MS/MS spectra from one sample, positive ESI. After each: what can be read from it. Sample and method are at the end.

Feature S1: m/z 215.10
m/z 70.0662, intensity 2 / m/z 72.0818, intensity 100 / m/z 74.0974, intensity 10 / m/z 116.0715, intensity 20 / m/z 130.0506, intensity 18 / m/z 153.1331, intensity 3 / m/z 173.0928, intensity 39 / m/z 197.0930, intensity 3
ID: Small ions: 173.0928 C7H13N2O3+, 116.0715 C5H10NO2+, 74.0974 C4H12N+, 72.0818 C4H10N+. Eluted at 450 s.

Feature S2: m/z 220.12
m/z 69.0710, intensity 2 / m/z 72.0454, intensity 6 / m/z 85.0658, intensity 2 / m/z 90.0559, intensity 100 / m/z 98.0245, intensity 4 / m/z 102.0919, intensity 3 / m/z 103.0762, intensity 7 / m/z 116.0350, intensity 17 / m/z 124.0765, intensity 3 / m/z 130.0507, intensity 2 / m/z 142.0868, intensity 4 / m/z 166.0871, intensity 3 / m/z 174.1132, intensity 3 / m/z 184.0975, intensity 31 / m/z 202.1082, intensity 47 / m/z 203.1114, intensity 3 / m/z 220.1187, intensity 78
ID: Small ions: 116.0350 C4H6NO3+, 103.0762 C5H11O2+, 90.0559 C3H8NO2+, 72.0454 C3H6NO+. Eluted at 452 s.

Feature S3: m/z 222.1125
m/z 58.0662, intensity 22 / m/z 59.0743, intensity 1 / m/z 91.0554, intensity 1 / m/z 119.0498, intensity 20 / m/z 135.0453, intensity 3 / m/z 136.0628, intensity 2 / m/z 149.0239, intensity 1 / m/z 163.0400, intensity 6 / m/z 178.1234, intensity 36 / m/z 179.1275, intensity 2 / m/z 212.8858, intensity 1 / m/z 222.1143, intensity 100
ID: Small ions: 58.0662 C3H8N+. Eluted at 455 s.

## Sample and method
Sample origin: Mycobacterium_sp
MS platform: Q Exactive
Preparation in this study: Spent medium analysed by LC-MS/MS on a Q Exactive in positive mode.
Strain: URHB0044
Treatment: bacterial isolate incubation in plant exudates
Method: Q Exactive, positive mode, LC-MS/MS
Material: spent medium
Title: Avena isolates exudates uptake
Keywords: Avena, isolates, exudates, uptake
Accession: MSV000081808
